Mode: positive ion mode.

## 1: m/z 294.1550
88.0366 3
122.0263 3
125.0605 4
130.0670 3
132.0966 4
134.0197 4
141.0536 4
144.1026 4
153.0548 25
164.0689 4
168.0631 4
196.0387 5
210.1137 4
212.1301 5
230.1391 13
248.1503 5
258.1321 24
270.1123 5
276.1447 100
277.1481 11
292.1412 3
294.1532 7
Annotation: Ion formula C12H24NO7+; adduct and structure open. A better scan would help confirm this. RT 0.6 min.

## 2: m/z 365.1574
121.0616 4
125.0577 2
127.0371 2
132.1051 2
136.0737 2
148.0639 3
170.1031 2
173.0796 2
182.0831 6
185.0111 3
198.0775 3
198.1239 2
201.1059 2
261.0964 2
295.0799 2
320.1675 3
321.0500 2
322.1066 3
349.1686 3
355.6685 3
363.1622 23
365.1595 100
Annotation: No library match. Formula: undetermined. By mass alone: 170.1031 C6H12N5O+. RT 0.6 min.

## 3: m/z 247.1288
84.0432 23 C4H6NO+ (loss of C6H13NO4)
85.0281 9 C4H5O2+ (loss of C6H14N2O3)
102.0535 2
118.0860 100 C5H12NO2+ (loss of C5H7NO3)
119.0907 3
126.8620 2
130.0504 13 C5H8NO3+ (loss of C5H11NO2)
138.0911 2
145.0785 2
184.0963 30 C9H14NO3+ (loss of CH5NO2)
188.0704 5
200.1314 4
201.1268 2
230.1018 22 C10H16NO5+ (loss of NH3)
231.1060 3
243.0181 2
247.1281 91 precursor
Annotation: Tentative composition C10H19N2O5+. This spectrum alone may not be enough to confirm it. Estimated probability 0.58. RT 0.7 min.
Structure candidates for C10H18N2O5 [M+H]+, most likely first: gamma-glutamylvaline, CC(C)C(NC(=O)CCC(N)C(=O)O)C(=O)O, p=0.35 | 2-amino-5-[[(1S)-1-carboxybutyl]amino]-5-oxopentanoic acid, CCCC(NC(=O)CCC(N)C(=O)O)C(=O)O, p=0.04 | not listed, p=0.61

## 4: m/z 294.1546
96.0408 5
99.0418 5
112.0877 5
125.0592 11 C7H9O2+ (loss of C5H15NO5)
132.1009 10 C6H14NO2+ (loss of C6H10O5)
141.0546 11 C7H9O3+ (loss of C5H15NO4)
144.0625 9
144.1009 7 C7H14NO2+ (loss of C5H10O5)
153.0530 21
154.0588 9
161.0660 5
172.0642 5
230.1418 14
248.1519 10
258.1320 26 C12H20NO5+ (loss of 2 H2O)
259.1338 7
274.0848 7
276.1436 100 C12H22NO6+ (loss of H2O)
277.1448 6
292.0865 6
292.2372 5
294.1511 10 precursor
Annotation: C12H24NO7+; most likely C12H23NO7 as [M+H]+. No structure assigned. Estimated probability 0.87. RT 0.7 min.

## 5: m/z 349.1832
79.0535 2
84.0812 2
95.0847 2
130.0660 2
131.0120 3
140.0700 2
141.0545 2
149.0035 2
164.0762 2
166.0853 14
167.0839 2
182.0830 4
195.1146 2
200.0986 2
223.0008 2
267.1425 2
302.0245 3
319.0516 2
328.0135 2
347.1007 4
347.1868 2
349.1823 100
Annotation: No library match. Formula: undetermined. By mass alone: 141.0545 C7H9O3+, 140.0700 C7H10NO2+, 95.0847 C7H11+, 79.0535 C6H7+. RT 0.6 min.

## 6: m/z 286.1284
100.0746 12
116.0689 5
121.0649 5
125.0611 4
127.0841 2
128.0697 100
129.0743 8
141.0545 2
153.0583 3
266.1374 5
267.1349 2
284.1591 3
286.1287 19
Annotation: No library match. Formula candidates: C13H20NO6+ (score 0.65, explains 38%). Top candidate: [M+H]+ of C13H19NO6. Assuming C13H20NO6+: main product ions: 128.0697 C6H10NO2+, 121.0649 C8H9O+, 100.0746 C5H10NO+. RT 0.6 min.

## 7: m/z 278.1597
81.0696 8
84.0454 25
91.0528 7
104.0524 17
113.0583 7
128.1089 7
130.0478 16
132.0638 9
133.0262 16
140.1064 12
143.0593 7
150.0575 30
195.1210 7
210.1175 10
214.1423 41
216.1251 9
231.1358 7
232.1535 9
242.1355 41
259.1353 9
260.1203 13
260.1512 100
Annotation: Tentative composition C12H24NO6+. RT 0.7 min.

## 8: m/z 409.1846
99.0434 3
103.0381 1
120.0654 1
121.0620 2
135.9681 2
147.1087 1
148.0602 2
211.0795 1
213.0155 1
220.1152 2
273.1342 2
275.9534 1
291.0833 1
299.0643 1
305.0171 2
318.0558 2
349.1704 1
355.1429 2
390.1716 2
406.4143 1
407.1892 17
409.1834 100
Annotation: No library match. Formula: undetermined. By mass alone: 148.0602 C5H10NO4+, 120.0654 C4H10NO3+, 99.0434 C5H7O2+. RT 0.5 min.

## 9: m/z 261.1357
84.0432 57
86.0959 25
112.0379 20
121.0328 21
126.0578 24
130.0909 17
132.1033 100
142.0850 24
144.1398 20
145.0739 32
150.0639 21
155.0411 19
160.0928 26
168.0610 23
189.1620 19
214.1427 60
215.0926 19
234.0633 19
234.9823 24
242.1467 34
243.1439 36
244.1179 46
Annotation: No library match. Formula: undetermined. Mass differences fit C2H6O to 215.0926. By mass alone: 86.0959 C5H12N+. Commonly read as 86.0959 (leucine or isoleucine immonium), though other structures fit. RT 0.7 min.

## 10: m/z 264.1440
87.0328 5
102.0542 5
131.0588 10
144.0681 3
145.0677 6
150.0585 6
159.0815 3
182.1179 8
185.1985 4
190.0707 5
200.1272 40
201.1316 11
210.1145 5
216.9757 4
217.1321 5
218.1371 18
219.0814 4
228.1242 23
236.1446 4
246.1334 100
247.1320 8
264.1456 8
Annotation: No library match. Formula candidates: C11H22NO6+ (score 0.94, explains 33%). Top candidate: [M+H]+ of C11H21NO6. Assuming C11H22NO6+: peaks explained: 246.1334 C11H20NO5+, 218.1371 C10H20NO4+, 200.1272 C10H18NO3+, 190.0707 C7H12NO5+, 182.1179 C10H16NO2+, 102.0542 C4H8NO2+. Mass differences fit H2O to 246.1334, CH2O2 to 218.1371, CH2O2 + H2O to 200.1272. RT 0.5 min.

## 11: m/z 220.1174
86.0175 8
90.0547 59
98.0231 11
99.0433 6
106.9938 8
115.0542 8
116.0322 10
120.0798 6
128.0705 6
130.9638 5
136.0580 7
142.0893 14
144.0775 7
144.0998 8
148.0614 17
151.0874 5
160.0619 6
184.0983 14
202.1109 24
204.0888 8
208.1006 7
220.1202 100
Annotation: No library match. Formula: undetermined. By mass alone: 148.0614 C6H6N5+, 128.0705 C6H10NO2+, 115.0542 C9H7+, 99.0433 C5H7O2+, 90.0547 C3H8NO2+. RT 0.7 min.

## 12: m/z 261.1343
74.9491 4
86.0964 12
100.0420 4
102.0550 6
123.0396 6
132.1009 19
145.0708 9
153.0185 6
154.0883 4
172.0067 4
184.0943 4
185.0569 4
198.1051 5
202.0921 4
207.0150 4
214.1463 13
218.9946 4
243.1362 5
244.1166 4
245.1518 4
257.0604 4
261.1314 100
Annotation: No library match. Formula: undetermined. By mass alone: 102.0550 C4H8NO2+, 86.0964 C5H12N+. Commonly read as 86.0964 (leucine or isoleucine immonium), though other structures fit. RT 0.6 min.

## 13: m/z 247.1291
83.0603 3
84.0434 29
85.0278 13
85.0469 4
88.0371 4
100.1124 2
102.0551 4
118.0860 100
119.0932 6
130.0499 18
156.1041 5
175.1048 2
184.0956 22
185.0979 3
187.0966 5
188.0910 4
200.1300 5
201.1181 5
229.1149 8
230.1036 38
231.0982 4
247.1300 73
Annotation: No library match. Formula: undetermined. Mass differences fit C5H7NO3 to 118.0860. By mass alone: 130.0499 C5H8NO3+, 118.0860 C5H12NO2+, 85.0278 C4H5O2+. RT 0.7 min.

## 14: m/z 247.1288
84.0433 33 C4H6NO+ (loss of C6H13NO4)
85.0286 5 C4H5O2+ (loss of C6H14N2O3)
102.0538 3
118.0856 100 C5H12NO2+ (loss of C5H7NO3)
130.0492 15 C5H8NO3+ (loss of C5H11NO2)
137.1014 2
156.1042 7
156.9819 2
184.0973 25
185.1037 2
186.0687 3
187.0946 3
201.1218 4
228.1199 2
229.1216 6
230.1020 41 C10H16NO5+ (loss of NH3)
245.1398 2
247.1294 64 precursor
Annotation: Tentative composition C10H19N2O5+. This spectrum alone may not be enough to confirm it. Estimated probability 0.70. RT 0.7 min.
Structure candidates for C10H18N2O5 [M+H]+, most likely first: gamma-glutamylvaline, CC(C)C(NC(=O)CCC(N)C(=O)O)C(=O)O, p=0.41 | 2-amino-5-[[(1S)-1-carboxybutyl]amino]-5-oxopentanoic acid, CCCC(NC(=O)CCC(N)C(=O)O)C(=O)O, p=0.05 | not listed, p=0.54

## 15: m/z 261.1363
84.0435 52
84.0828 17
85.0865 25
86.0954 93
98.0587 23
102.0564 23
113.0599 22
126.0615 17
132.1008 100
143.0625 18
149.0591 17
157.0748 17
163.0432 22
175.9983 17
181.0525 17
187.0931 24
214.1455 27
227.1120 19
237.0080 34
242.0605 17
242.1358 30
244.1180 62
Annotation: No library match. Formula: undetermined. By mass alone: 113.0599 C6H9O2+. RT 0.6 min.

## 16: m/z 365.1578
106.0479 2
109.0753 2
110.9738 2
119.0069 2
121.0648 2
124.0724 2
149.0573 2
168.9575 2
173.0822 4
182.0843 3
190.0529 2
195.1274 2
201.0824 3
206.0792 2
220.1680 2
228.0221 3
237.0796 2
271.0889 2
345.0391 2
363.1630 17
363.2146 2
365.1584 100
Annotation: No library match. Formula: undetermined. By mass alone: 121.0648 C8H9O+, 109.0753 C6H9N2+. RT 0.6 min.

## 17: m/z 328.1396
88.0448 6
89.0590 54 C4H9O2+
117.0684 6
120.0795 18 C8H10N+
127.0364 11
130.0680 9
131.0495 8 C9H7O+ (loss of C6H15NO6)
133.0857 26 C6H13O3+ (loss of C9H9NO4)
143.0733 7
166.0903 12
177.1150 11 C11H15NO+•
195.1261 8
244.0935 8
264.1266 11
267.2681 12
285.2790 25
286.2802 12
292.1176 22 C15H18NO5+ (loss of 2 H2O)
303.2887 7
310.1266 100 C15H20NO6+ (loss of H2O)
311.1212 8
326.1140 6
Annotation: Tentative composition C15H22NO7+. Estimated probability 0.53. RT 0.7 min.

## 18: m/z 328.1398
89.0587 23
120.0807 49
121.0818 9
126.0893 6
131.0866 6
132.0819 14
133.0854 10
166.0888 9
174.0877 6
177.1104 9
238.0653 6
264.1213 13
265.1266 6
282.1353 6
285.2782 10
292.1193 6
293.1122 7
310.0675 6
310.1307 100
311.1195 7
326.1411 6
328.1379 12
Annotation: Ion formula C15H22NO7+; adduct and structure open. RT 0.7 min.

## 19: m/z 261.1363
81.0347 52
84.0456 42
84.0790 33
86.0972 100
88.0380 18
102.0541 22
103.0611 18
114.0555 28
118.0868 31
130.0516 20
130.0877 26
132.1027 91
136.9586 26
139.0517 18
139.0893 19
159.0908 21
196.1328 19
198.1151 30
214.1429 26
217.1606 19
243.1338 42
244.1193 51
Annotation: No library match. Formula: undetermined. By mass alone: 159.0908 C10H11N2+, 102.0541 C4H8NO2+. Commonly read as 159.0908 (tryptophan immonium), though other structures fit. RT 0.7 min.

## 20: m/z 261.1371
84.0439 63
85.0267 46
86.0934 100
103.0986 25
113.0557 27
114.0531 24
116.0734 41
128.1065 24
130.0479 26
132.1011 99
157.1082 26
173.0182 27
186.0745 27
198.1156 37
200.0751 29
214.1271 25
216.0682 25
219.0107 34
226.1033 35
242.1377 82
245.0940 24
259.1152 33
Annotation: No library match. Formula: undetermined. By mass alone: 157.1082 C6H13N4O+, 132.1011 C6H14NO2+, 128.1065 C7H14NO+, 84.0439 C4H6NO+. Commonly read as 84.0439 (glutamate or glutamine fragment), though other structures fit. RT 0.7 min.

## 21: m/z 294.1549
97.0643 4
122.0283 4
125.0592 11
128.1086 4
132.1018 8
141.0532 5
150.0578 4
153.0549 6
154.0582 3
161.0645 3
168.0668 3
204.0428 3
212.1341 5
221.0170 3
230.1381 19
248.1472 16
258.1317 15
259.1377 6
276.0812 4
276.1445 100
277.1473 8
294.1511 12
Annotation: C12H24NO7+; most likely C12H23NO7 as [M+H]+. No structure assigned. RT 0.6 min.

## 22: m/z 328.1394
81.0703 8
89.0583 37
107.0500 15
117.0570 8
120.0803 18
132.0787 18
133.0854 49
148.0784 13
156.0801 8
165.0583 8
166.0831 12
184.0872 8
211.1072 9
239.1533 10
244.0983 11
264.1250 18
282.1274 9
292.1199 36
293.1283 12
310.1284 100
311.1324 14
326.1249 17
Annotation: C15H22NO7+; most likely C15H21NO7 as [M+H]+. No structure assigned. RT 0.6 min.

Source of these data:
Organism or sample type: Homo sapiens
Mass spectrometer: maXis
Method: RP C18 LC-MS/MS positive, maXis qTOF
Extract: 90% ethanol
Material: feces (swab extract)
Project: AMG 500 antibiotics 09222016
Tags: Fecal, American Gut, antibiotic
